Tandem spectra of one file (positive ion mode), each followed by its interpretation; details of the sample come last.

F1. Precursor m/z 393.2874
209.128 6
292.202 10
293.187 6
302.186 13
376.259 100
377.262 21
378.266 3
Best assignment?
[M+NH4]+ of C21H33N3O3; best candidate, uncertain: CC(C)(C)C(=O)Nc1cc(NC(=O)C(C)(C)C)cc(NC(=O)C(C)(C)C)c1. Class: Benzene and substituted derivatives. Confidence 0.67. Retention time: 8.2 min.
Chance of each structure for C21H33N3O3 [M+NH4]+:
- CC(C)(C)C(=O)Nc1cc(NC(=O)C(C)(C)C)cc(NC(=O)C(C)(C)C)c1, p=0.67
- N-[3,5-bis(2-methylbutanoylamino)phenyl]-2-methylbutanamide, CCC(C)C(=O)Nc1cc(NC(=O)C(C)CC)cc(NC(=O)C(C)CC)c1, p=0.05
- none of these, p=0.28
Peak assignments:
- 209.128: C11H17N2O2+
- 292.202: C16H26N3O2+
- 293.187: C16H25N2O3+
- 376.259: C21H34N3O3+ (NH3 lost)

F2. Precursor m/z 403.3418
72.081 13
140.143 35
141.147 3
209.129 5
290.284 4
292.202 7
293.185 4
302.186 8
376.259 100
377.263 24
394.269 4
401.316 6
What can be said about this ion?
Fragments with one fitting formula: 140.143 C9H18N+, 72.081 C4H10N+. Formula: undetermined. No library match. Retention time: 8.3 min.

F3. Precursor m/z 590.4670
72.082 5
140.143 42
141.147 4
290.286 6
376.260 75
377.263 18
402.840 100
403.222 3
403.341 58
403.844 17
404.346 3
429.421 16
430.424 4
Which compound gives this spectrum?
Fragments with one fitting formula: 140.143 C9H18N+, 72.082 C4H10N+. Formula: undetermined. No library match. Retention time: 8.3 min.

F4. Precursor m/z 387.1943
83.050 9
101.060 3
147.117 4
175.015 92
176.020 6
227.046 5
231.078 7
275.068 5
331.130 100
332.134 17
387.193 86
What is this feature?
Tentative composition C19H32O6P+. Confidence 0.66. Retention time: 8.5 min.
Chance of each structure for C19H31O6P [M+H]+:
- CC(C)(C)c1ccc(OP2(=O)OCC(CO)(CO)CO2)c(C(C)(C)C)c1 (in silico), p=0.18
- none of these, p=0.82
Peak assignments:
- 83.050: C5H7O+
- 175.015: C6H8O4P+
- 227.046: C10H12O4P+
- 231.078: C10H16O4P+
- 275.068: C11H16O6P+
- 331.130: C15H24O6P+ (C4H8 lost)
- 387.193: C19H32O6P+ precursor

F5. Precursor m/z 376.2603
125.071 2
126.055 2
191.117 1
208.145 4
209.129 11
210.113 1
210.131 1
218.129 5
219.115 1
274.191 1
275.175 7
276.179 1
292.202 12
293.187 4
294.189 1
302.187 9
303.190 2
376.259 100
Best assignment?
Likely CC(C)(C)C(=O)Nc1cc(NC(=O)C(C)(C)C)cc(NC(=O)C(C)(C)C)c1 (C21H33N3O3, [M+H]+). Class: Benzene and substituted derivatives. Confidence 0.71. Retention time: 8.2 min.
Chance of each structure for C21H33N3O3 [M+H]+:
- CC(C)(C)C(=O)Nc1cc(NC(=O)C(C)(C)C)cc(NC(=O)C(C)(C)C)c1, p=0.71
- none of these, p=0.29
Peak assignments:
- 125.071: C6H9N2O+
- 126.055: C6H8NO2+
- 191.117: C11H15N2O+
- 208.145: C11H18N3O+
- 209.129: C11H17N2O2+
- 210.113: C11H16NO3+
- 218.129: C12H16N3O+
- 219.115: C12H15N2O2+
- 274.191: C16H24N3O+
- 275.175: C16H23N2O2+ (piece *c1cc(NC(=O)C(C)(C)C)cc(NC(=O)C(C)(C)C)c1)
- 292.202: C16H26N3O2+ (piece *Nc1cc(NC(=O)C(C)(C)C)cc(NC(=O)C(C)(C)C)c1)
- 293.187: C16H25N2O3+ (C5H9N lost)
- 302.187: C17H24N3O2+ (C4H10O lost)
- 376.259: C21H34N3O3+ precursor

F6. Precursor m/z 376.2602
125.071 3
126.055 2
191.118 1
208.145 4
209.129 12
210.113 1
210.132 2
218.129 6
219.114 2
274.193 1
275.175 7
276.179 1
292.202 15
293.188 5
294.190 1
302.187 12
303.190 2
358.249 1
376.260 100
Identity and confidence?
Likely CC(C)(C)C(=O)Nc1cc(NC(=O)C(C)(C)C)cc(NC(=O)C(C)(C)C)c1 (C21H33N3O3, [M+H]+). Class: Benzene and substituted derivatives. Confidence 0.71. Retention time: 8.2 min.
Chance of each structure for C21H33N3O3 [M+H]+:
- CC(C)(C)C(=O)Nc1cc(NC(=O)C(C)(C)C)cc(NC(=O)C(C)(C)C)c1, p=0.71
- none of these, p=0.29
Peak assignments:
- 125.071: C6H9N2O+
- 126.055: C6H8NO2+
- 191.118: C11H15N2O+
- 208.145: C11H18N3O+
- 209.129: C11H17N2O2+
- 210.113: C11H16NO3+
- 218.129: C12H16N3O+
- 219.114: C12H15N2O2+
- 274.193: C16H24N3O+
- 275.175: C16H23N2O2+ (piece *c1cc(NC(=O)C(C)(C)C)cc(NC(=O)C(C)(C)C)c1)
- 292.202: C16H26N3O2+ (piece *Nc1cc(NC(=O)C(C)(C)C)cc(NC(=O)C(C)(C)C)c1)
- 302.187: C17H24N3O2+ (C4H10O lost)
- 358.249: C21H32N3O2+ (H2O lost)
- 376.260: C21H34N3O3+ precursor

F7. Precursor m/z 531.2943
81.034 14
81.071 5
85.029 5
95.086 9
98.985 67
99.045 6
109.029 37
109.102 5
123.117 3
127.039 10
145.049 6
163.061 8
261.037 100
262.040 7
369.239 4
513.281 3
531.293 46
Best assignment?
Fragments with one fitting formula: 109.102 C8H13+, 95.086 C7H11+, 85.029 C4H5O2+, 81.071 C6H9+. Ranked ion formulas (unconfirmed): C23H48O11P+ 0.50; C28H44NaO8+ 0.13. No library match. Retention time: 8.2 min.

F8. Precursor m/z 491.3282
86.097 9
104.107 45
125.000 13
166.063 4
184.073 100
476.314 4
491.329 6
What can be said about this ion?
Tentatively the lipid SM 19:2;O2 (C24H47N2O6P, [M+H]+). Confidence 0.66. Retention time: 8.9 min.
Peak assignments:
- 86.097: C5H12N+
- 104.107: C5H14NO+
- 125.000: C2H6O4P+
- 184.073: C5H15NO4P+
- 491.329: C24H48N2O6P+ precursor

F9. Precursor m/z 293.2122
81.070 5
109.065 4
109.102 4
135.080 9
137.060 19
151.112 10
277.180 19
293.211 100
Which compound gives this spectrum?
Tentative composition C18H29O3+. Confidence 0.62. Retention time: 9.0 min.
Peak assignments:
- 81.070: C6H9+
- 109.065: C7H9O+
- 109.102: C8H13+
- 135.080: C9H11O+
- 137.060: C8H9O2+
- 151.112: C10H15O+
- 277.180: C17H25O3+ (CH4 lost)
- 293.211: C18H29O3+ precursor

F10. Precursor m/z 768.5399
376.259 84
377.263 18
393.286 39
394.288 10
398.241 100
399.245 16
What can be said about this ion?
[2M+NH4]+ of C21H33N3O3; best candidate, uncertain: CC(C)(C)C(=O)Nc1cc(NC(=O)C(C)(C)C)cc(NC(=O)C(C)(C)C)c1. Class: Benzene and substituted derivatives. Another ion of the same compound would help confirm this. Confidence 0.64. Retention time: 8.3 min.

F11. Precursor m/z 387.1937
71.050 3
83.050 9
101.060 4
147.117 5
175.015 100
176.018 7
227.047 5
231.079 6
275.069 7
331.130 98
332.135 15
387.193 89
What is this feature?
Tentative composition C19H32O6P+. Confidence 0.66. Retention time: 8.4 min.
Chance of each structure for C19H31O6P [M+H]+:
- CC(C)(C)c1ccc(OP2(=O)OCC(CO)(CO)CO2)c(C(C)(C)C)c1 (in silico), p=0.18
- none of these, p=0.82
Peak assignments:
- 83.050: C5H7O+
- 147.117: C11H15+
- 175.015: C6H8O4P+
- 227.047: C10H12O4P+
- 231.079: C10H16O4P+
- 275.069: C11H16O6P+
- 331.130: C15H24O6P+ (C4H8 lost)
- 387.193: C19H32O6P+ precursor

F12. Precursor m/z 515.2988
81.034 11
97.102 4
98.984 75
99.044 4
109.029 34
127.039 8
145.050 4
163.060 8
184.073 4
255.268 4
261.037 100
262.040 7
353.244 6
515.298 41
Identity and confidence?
Tentative composition C23H48O10P+. Confidence 0.69. Retention time: 8.6 min.
Peak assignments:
- 81.034: C5H5O+
- 98.984: H4O4P+
- 99.044: C5H7O2+
- 109.029: C6H5O2+
- 127.039: C6H7O3+
- 145.050: C6H9O4+
- 163.060: C6H11O5+
- 255.268: C17H35O+
- 261.037: C6H14O9P+
- 353.244: C17H38O5P+
- 515.298: C23H48O10P+ precursor

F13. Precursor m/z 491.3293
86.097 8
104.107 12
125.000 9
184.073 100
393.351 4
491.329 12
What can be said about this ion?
Tentatively the lipid SM 19:2;O2 (C24H47N2O6P, [M+H]+). Confidence 0.66. Retention time: 8.8 min.
Peak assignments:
- 86.097: C5H12N+
- 104.107: C5H14NO+
- 125.000: C2H6O4P+
- 184.073: C5H15NO4P+
- 491.329: C24H48N2O6P+ precursor

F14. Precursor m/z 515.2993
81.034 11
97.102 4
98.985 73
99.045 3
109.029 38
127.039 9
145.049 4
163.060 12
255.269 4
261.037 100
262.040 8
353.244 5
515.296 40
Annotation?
Tentative composition C23H48O10P+. Confidence 0.69. Retention time: 8.6 min.
Peak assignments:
- 81.034: C5H5O+
- 98.985: H4O4P+
- 109.029: C6H5O2+
- 127.039: C6H7O3+
- 163.060: C6H11O5+
- 261.037: C6H14O9P+
- 353.244: C17H38O5P+
- 515.296: C23H48O10P+ precursor

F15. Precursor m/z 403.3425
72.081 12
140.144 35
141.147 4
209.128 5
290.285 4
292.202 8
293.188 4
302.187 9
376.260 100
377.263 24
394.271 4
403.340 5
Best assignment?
Fragments with one fitting formula: 140.144 C9H18N+, 72.081 C4H10N+. Formula: undetermined. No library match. Retention time: 8.2 min.

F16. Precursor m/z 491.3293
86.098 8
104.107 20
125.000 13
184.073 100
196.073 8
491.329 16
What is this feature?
Tentatively the lipid SM 19:2;O2 (C24H47N2O6P, [M+H]+). Confidence 0.66. Retention time: 8.8 min.
Peak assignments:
- 86.098: C5H12N+
- 104.107: C5H14NO+
- 125.000: C2H6O4P+
- 184.073: C5H15NO4P+
- 196.073: C6H15NO4P+
- 491.329: C24H48N2O6P+ precursor

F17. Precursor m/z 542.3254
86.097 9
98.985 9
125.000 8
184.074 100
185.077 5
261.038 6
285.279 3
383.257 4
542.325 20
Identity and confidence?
Composition C28H49NO7P+; not identified further. Class: Glycerophospholipids. Confidence 1.00. Retention time: 8.7 min.
Peak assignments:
- 86.097: C5H12N+
- 98.985: H4O4P+
- 125.000: C2H6O4P+
- 184.074: C5H15NO4P+
- 542.325: C28H49NO7P+ precursor

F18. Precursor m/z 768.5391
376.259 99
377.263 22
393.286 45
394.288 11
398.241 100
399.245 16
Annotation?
[2M+NH4]+ of C21H33N3O3; best candidate, uncertain: CC(C)(C)C(=O)Nc1cc(NC(=O)C(C)(C)C)cc(NC(=O)C(C)(C)C)c1. Class: Benzene and substituted derivatives. Another ion of the same compound would help confirm this. Confidence 0.64. Retention time: 8.3 min.

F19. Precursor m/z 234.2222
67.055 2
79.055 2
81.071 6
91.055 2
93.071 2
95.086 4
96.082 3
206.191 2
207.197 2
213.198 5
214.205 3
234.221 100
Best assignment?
Likely formula C16H27N ([M+H]+, ion C16H28N+). Confidence 0.78. Retention time: 8.5 min.
Peak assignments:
- 67.055: C5H7+
- 79.055: C6H7+
- 81.071: C6H9+
- 91.055: C7H7+
- 93.071: C7H9+
- 95.086: C7H11+
- 96.082: C6H10N+
- 206.191: C14H24N+ (C2H4 lost)
- 234.221: C16H28N+ precursor

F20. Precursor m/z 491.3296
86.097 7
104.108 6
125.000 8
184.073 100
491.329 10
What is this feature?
Tentatively the lipid SM 19:2;O2 (C24H47N2O6P, [M+H]+). Confidence 0.66. Retention time: 8.8 min.
Peak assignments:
- 86.097: C5H12N+
- 104.108: C5H14NO+
- 125.000: C2H6O4P+
- 184.073: C5H15NO4P+
- 491.329: C24H48N2O6P+ precursor

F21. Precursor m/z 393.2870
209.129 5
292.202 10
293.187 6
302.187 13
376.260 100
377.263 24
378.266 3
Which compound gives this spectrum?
[M+NH4]+ of C21H33N3O3; best candidate, uncertain: CC(C)(C)C(=O)Nc1cc(NC(=O)C(C)(C)C)cc(NC(=O)C(C)(C)C)c1. Class: Benzene and substituted derivatives. Confidence 0.67. Retention time: 8.2 min.
Chance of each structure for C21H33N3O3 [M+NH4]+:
- CC(C)(C)C(=O)Nc1cc(NC(=O)C(C)(C)C)cc(NC(=O)C(C)(C)C)c1, p=0.67
- N-[3,5-bis(2-methylbutanoylamino)phenyl]-2-methylbutanamide, CCC(C)C(=O)Nc1cc(NC(=O)C(C)CC)cc(NC(=O)C(C)CC)c1, p=0.05
- none of these, p=0.28
Peak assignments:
- 209.129: C11H17N2O2+
- 292.202: C16H26N3O2+
- 293.187: C16H25N2O3+
- 376.260: C21H34N3O3+ (NH3 lost)

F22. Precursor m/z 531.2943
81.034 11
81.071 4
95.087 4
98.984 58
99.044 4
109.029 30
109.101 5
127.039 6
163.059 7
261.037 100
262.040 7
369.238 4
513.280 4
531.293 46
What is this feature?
Ranked ion formulas (unconfirmed): C28H44NaO8+ 0.57. The first would be C28H44O8 as [M+Na]+. If C28H44NaO8+: fragment formulas: 369.238 C22H34NaO3+, 261.037 C11H10NaO6+, 163.059 C6H11O5+, 127.039 C6H7O3+, 109.101 C8H13+, 109.029 C6H5O2+, 99.044 C5H7O2+, 95.087 C7H11+, 81.034 C5H5O+. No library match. Retention time: 8.1 min.

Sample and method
Organism or sample type: Pseudoceratina (sponge)
Extract: dichloromethane-methanol (1:1)
Method: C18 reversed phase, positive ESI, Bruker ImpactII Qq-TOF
Material: frozen sponge tissue
Study: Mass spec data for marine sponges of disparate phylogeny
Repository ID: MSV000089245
